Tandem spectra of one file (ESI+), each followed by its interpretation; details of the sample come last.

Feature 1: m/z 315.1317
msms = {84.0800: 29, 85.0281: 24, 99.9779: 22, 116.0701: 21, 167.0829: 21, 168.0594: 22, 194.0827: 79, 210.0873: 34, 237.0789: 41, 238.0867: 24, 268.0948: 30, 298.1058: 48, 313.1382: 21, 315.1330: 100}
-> Ranked ion formulas (unconfirmed): C17H19N2O4+ (69% of fragment height). Top candidate: [M+H]+ of C17H18N2O4. If C17H19N2O4+: assigned ions: 298.1058 C17H16NO4+, 268.0948 C16H14NO3+, 238.0867 C15H12NO2+, 167.0829 C13H11+, 116.0701 C5H10NO2+, 85.0281 C4H5O2+, 84.0800 C5H10N+. Precursor loses NH3 to 298.1058. RT 3.5 min.

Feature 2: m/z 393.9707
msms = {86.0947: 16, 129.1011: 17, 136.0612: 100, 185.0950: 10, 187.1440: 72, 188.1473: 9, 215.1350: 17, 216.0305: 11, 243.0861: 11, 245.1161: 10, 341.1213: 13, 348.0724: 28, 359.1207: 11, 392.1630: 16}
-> Low-mass fragments fit 86.0947 C5H12N+. RT 3.6 min.

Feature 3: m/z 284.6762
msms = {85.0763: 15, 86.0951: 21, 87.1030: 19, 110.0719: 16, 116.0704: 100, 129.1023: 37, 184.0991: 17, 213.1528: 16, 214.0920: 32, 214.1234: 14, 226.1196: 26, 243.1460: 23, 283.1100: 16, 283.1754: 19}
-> Unknown. RT 3.6 min.

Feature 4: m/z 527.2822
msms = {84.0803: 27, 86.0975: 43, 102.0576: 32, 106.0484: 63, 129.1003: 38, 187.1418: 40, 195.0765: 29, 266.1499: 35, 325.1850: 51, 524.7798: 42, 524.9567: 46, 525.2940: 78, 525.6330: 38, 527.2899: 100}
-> Low-mass fragments fit 106.0484 C3H8NO3+, 84.0803 C5H10N+. RT 3.6 min.

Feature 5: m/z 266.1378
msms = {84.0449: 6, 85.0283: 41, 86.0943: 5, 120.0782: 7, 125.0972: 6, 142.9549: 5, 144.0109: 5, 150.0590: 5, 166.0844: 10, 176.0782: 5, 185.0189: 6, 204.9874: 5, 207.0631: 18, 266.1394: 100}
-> Tentative composition C14H20NO4+. RT 3.6 min.
Annotated peaks: 84.0449: C4H6NO+ (loss of C10H14O3) | 85.0283: C4H5O2+ (loss of C10H15NO2) | 166.0844: C9H12NO2+ (loss of C5H8O2) | 207.0631: C11H11O4+ (loss of C3H9N) | 266.1394: C14H20NO4+ precursor

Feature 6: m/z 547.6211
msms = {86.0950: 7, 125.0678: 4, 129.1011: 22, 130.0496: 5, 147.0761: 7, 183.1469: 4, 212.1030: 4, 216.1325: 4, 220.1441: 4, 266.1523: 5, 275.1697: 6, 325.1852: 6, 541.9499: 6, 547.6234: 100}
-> Low-mass fragments fit 86.0950 C5H12N+. RT 3.7 min.

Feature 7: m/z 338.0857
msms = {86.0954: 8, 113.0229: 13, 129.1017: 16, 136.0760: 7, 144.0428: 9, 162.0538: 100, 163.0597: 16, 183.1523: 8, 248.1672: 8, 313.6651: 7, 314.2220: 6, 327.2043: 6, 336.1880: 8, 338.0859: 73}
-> Precursor loses C6H8O6 to 162.0538. Low-mass fragments fit 113.0229 C5H5O3+, 86.0954 C5H12N+. RT 3.7 min.

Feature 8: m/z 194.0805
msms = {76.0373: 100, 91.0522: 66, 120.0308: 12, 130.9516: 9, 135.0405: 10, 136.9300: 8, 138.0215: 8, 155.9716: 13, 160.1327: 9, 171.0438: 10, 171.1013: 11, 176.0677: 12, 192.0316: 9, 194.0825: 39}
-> [M+H]+ of C10H11NO3; best candidate, uncertain: Phenylacetylglycine, O=C(O)CNC(=O)Cc1ccccc1. RT 3.7 min.
Annotated peaks: 76.0373: C2H6NO2+ (loss of C8H6O) | 91.0522: C7H7+ (loss of C3H5NO3)
Chance of each structure for C10H11NO3 [M+H]+: Phenylacetylglycine, O=C(O)CNC(=O)Cc1ccccc1: 58% | none of these: 42%

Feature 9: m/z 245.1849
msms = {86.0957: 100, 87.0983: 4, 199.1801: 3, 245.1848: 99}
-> [M+H]+ of C12H24N2O3; a weak lead is H-Leu-Ile-OH, CCC(C)C(NC(=O)C(N)CC(C)C)C(=O)O or something close to it. Class: Carboxylic acids and derivatives. RT 3.7 min.
Annotated peaks: 86.0957: C5H12N+ (loss of C7H13NO3) | 245.1848: C12H25N2O3+ precursor
Chance of each structure for C12H24N2O3 [M+H]+: Isoleucylisoleucine, CCC(C)C(N)C(=O)NC(C(=O)O)C(C)CC: 6% | Leucylleucine, CC(C)CC(N)C(=O)NC(CC(C)C)C(=O)O: 5% | H-Leu-Ile-OH, CCC(C)C(NC(=O)C(N)CC(C)C)C(=O)O: 5% | H-Ile-Leu-OH, CCC(C)C(N)C(=O)NC(CC(C)C)C(=O)O: 4% | none of these: 80%

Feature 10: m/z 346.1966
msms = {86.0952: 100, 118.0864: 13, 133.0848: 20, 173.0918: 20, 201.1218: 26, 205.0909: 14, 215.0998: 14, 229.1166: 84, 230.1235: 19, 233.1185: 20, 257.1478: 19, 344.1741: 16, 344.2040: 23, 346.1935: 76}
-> Ranked ion formulas (unconfirmed): C15H28N3O6+ (65% of fragment height). Low-mass fragments fit 118.0864 C5H12NO2+, 86.0952 C5H12N+. RT 3.7 min.

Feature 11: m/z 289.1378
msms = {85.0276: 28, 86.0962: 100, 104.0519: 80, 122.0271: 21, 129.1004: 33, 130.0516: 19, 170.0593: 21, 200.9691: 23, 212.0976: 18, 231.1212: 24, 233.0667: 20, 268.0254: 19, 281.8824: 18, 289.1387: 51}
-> Tentative composition C12H21N2O6+. This scan alone may not settle the call. RT 3.7 min.

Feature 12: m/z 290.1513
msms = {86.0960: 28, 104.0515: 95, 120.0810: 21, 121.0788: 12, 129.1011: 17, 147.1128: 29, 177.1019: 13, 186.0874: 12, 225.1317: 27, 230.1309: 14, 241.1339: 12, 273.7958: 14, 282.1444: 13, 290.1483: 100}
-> Ranked ion formulas (unconfirmed): C12H24N3O3S+ (64% of fragment height). Precursor loses C2H4O2 to 230.1309. Low-mass fragments fit 120.0810 C8H10N+, 86.0960 C5H12N+. RT 3.8 min.

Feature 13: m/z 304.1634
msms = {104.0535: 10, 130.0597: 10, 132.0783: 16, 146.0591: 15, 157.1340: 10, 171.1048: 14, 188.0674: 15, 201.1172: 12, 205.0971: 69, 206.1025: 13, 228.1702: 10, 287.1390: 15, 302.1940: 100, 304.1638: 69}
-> Tentative composition C16H22N3O3+. RT 3.8 min.

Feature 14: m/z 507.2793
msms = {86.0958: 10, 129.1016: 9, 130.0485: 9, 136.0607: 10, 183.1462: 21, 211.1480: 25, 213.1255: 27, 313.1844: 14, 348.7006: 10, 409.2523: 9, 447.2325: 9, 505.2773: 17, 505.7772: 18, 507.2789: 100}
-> Low-mass fragments fit 86.0958 C5H12N+. RT 3.8 min.

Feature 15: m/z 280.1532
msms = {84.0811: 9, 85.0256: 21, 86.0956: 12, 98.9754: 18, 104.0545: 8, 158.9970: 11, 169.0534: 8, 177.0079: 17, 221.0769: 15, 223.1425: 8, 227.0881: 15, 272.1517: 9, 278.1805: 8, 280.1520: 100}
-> Low-mass fragments fit 86.0956 C5H12N+, 84.0811 C5H10N+. RT 3.8 min.

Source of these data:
Source: Mus musculus
Instrument: Bruker impact HD (Q-TOF)
Study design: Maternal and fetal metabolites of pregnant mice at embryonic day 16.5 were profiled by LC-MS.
Time: embryonic day 16.5
Title: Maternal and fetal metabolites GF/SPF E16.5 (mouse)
Keywords: Fetomaternal, Germ-Free, Pregnancy, Microbiome
